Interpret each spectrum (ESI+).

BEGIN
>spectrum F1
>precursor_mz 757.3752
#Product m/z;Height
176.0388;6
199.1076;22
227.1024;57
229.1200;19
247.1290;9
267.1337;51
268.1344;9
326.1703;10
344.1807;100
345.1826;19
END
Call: Best ion formula, uncertain: C37H53N6O11+. Retention time: 412 s.
Annotated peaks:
- 199.1076 C9H15N2O3+
- 227.1024 C10H15N2O4+
- 229.1200 C11H13N6+
- 247.1290 C10H19N2O5+
- 267.1337 C13H19N2O4+
- 326.1703 C15H24N3O5+
- 344.1807 C15H26N3O6+

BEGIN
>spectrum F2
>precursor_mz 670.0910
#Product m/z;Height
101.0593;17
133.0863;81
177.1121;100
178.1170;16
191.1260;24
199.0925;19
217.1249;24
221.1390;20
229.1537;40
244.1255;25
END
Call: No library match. Formula: undetermined. Fragments with one fitting formula: 133.0863 C6H13O3+. Commonly read as 133.0863 (polyethylene glycol unit), though other structures fit. Retention time: 404 s.

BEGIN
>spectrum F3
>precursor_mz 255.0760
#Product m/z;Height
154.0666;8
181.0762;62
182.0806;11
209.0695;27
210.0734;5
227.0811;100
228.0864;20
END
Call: Best ion formula, uncertain: C14H11N2O3+. This spectrum alone may not be enough to confirm it. Retention time: 420 s.
Annotated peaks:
- 181.0762 C12H9N2+ (C2H2O3 lost)
- 227.0811 C13H11N2O2+ (CO lost)
Possible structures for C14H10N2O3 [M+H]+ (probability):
- 9H-Pyrido(3,4-b)indole-3-carboxylic acid, 1-acetyl-, CC(=O)c1nc(C(=O)O)cc2c1[nH]c1ccccc12, p=0.08
- O=C(O)c1cc2c([nH]c3ccccc32)c(C=CO)n1 (in silico), p=0.03
- something else, p=0.89

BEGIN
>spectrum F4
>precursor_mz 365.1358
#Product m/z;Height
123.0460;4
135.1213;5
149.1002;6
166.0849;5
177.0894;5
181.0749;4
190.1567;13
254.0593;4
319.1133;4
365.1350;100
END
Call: Best ion formula, uncertain: C20H22NaO5+. A better scan would help confirm this. Retention time: 510 s.

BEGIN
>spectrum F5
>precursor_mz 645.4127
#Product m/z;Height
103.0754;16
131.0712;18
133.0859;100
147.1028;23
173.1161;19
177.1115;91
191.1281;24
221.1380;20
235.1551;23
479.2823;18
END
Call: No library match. Formula: undetermined. Fragments with one fitting formula: 133.0859 C6H13O3+, 103.0754 C5H11O2+. Commonly read as 133.0859 (polyethylene glycol unit), though other structures fit. Retention time: 412 s.

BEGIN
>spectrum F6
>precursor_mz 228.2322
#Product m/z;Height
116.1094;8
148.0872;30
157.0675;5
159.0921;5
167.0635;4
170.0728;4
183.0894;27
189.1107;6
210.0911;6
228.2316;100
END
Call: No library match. Formula: undetermined. Retention time: 556 s.

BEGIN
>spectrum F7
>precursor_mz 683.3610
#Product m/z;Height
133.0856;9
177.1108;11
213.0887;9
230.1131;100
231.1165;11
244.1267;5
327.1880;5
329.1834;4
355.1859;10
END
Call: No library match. Formula: undetermined. Retention time: 419 s.

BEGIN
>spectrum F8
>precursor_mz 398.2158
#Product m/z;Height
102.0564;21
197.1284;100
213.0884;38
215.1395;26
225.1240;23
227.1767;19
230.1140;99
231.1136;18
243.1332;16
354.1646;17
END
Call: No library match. Formula: undetermined. Retention time: 347 s.

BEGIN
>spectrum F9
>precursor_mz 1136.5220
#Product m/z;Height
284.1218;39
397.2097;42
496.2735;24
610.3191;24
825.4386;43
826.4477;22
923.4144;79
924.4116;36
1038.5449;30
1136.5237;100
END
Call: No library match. Formula: undetermined. Mass differences fit H3PO4 to 1038.5449. Retention time: 394 s.

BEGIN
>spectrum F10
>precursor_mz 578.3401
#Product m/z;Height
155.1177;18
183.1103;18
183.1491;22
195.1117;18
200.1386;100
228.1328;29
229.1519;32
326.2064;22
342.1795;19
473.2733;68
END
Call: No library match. Formula: undetermined. Fragments with one fitting formula: 155.1177 C8H15N2O+. Retention time: 331 s.

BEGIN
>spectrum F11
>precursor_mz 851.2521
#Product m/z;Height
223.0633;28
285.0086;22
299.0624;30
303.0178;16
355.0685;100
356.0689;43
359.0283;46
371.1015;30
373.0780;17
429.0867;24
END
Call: Reads as siloxane background ion. Retention time: 698 s.

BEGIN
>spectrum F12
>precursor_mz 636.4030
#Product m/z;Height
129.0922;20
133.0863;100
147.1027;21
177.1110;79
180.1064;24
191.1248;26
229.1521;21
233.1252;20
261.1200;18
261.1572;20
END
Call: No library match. Formula: undetermined. Fragments with one fitting formula: 133.0863 C6H13O3+. Commonly read as 133.0863 (polyethylene glycol unit), though other structures fit. Retention time: 414 s.

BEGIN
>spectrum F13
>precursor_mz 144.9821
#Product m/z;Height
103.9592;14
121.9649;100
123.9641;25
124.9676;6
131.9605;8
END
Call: Reads as inorganic or metal-containing ion. Retention time: 783 s.

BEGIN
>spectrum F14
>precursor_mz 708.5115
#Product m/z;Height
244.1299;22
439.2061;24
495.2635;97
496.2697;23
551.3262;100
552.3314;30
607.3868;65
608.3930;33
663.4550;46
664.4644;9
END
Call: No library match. Formula: undetermined. Mass differences fit C2H7N to 663.4550. Retention time: 597 s.

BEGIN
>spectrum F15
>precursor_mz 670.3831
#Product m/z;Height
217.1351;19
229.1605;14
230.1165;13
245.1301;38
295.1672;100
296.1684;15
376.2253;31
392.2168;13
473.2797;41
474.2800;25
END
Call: C35H52N5O8+; most likely C35H51N5O8 as [M+H]+. No structure assigned. A better scan would help confirm this. Retention time: 462 s.
Annotated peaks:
- 230.1165 C12H14N4O+•
- 295.1672 C18H21N3O+•
- 392.2168 C20H30N3O5+
- 473.2797 C30H37N2O3+

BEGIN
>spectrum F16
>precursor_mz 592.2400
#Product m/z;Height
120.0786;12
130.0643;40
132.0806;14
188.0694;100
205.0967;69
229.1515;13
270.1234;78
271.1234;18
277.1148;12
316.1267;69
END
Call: Best ion formula, uncertain: C30H34N5O8+. Retention time: 339 s.
Annotated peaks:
- 130.0643 C9H8N+
- 132.0806 C9H10N+
- 188.0694 C9H8N4O+•
- 205.0967 C11H13N2O2+
- 270.1234 C15H16N3O2+
- 271.1234 C19H15N2+
- 277.1148 C9H17N4O6+
- 316.1267 C13H20N2O7+•
Possible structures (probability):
- O=C(O)CCC(NC(=O)C(Cc1c[nH]c2ccccc12)NC(=O)C1CCC(=O)N1)C(=O)NC(Cc1ccccc1)C(=O)O as [M+H]+ (in silico), p=0.06
- NC(CCC(=O)O)C(=O)NC(Cc1c[nH]c2ccccc12)C(=O)NC(CCC(=O)O)C(=O)NC(Cc1ccccc1)C(=O)O as [M+H-H2O]+ (in silico), p=0.04
- something else, p=0.90

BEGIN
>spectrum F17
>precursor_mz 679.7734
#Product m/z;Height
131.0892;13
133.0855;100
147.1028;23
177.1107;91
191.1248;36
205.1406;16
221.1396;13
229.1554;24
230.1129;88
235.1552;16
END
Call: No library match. Formula: undetermined. Retention time: 421 s.

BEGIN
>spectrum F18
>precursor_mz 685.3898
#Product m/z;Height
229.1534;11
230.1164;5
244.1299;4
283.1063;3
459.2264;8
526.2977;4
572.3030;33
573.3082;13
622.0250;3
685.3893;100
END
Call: The ion is C33H54N6NaO8+. This ion alone may not settle the call. Retention time: 366 s.

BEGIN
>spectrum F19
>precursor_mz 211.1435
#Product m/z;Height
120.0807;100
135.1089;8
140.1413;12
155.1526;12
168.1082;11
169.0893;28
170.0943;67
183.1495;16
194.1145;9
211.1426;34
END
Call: The ion is C11H19N2O2+. Retention time: 528 s.

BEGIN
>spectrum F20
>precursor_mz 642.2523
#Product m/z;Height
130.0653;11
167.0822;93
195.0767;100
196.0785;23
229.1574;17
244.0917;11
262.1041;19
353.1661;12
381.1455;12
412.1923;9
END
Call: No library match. Formula: undetermined. Fragments with one fitting formula: 130.0653 C9H8N+. Retention time: 376 s.

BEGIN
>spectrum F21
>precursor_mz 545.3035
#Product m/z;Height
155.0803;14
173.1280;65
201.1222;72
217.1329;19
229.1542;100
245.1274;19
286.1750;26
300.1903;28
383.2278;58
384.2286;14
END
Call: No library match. Formula: undetermined. Retention time: 314 s.

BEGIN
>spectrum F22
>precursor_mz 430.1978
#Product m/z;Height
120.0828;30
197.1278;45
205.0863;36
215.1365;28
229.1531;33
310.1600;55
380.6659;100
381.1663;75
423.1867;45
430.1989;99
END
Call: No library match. Formula: undetermined. Retention time: 329 s.

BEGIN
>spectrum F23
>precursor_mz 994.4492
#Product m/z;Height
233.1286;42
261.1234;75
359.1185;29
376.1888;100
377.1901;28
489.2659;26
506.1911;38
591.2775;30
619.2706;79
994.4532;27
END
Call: Best ion formula, uncertain: C47H64N9O15+. Retention time: 404 s.
Annotated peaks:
- 233.1286 C13H17N2O2+
- 261.1234 C14H17N2O3+
- 994.4532 C47H64N9O15+ (precursor)

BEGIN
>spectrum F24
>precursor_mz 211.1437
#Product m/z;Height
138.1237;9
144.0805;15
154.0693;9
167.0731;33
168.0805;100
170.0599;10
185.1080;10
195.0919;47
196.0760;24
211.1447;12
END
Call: Best ion formula, uncertain: C11H19N2O2+. This spectrum alone may not be enough to confirm it. Some main peaks are unassigned, so the spectrum may be mixed. Retention time: 359 s.

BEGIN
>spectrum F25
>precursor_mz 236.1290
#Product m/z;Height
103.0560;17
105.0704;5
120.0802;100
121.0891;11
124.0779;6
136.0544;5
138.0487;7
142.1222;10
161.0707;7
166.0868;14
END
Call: Tentatively Phe-C4:0, CCCC(=O)NC(Cc1ccccc1)C(=O)O (C13H17NO3, [M+H]+). Likely class: Carboxylic acids and derivatives. Retention time: 401 s.
Annotated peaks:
- 105.0704 C8H9+
- 120.0802 C8H10N+
- 121.0891 C8H11N+•
- 166.0868 C9H12NO2+ (C4H6O lost)
Possible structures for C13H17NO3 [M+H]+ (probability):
- Phe-C4:0, CCCC(=O)NC(Cc1ccccc1)C(=O)O, p=0.56
- 2-(2-methylpropanoylamino)-3-phenylpropanoic acid, CC(C)C(=O)NC(Cc1ccccc1)C(=O)O, p=0.06
- something else, p=0.38

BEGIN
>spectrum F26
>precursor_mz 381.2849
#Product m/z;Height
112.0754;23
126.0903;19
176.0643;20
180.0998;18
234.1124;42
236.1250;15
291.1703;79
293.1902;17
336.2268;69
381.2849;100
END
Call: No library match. Formula: undetermined. Mass differences fit C2H7N to 336.2268. Retention time: 772 s.

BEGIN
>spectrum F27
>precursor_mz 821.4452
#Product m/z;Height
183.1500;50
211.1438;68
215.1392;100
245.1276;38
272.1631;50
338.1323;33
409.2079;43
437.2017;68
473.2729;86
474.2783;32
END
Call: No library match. Formula: undetermined. Retention time: 334 s.

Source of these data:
Source: Staphylococcus aureus
Mass spectrometer: maXis
Study design: Monocultures and cocultures of the skin bacteria Cutibacterium acnes and Staphylococcus aureus were grown anaerobically in BHI medium with XAD16 resin. The study asks how coculture changes the secreted metabolite profile compared with monocultures and medium controls.
Sample metadata: method: C18 reversed phase, maXis Q-TOF, ESI positive; material: culture XAD16 extract; treatment: monoculture; extract: methanol-water (4:1); setting: anaerobic; strain: JE2; medium: BHI with XAD16
Project: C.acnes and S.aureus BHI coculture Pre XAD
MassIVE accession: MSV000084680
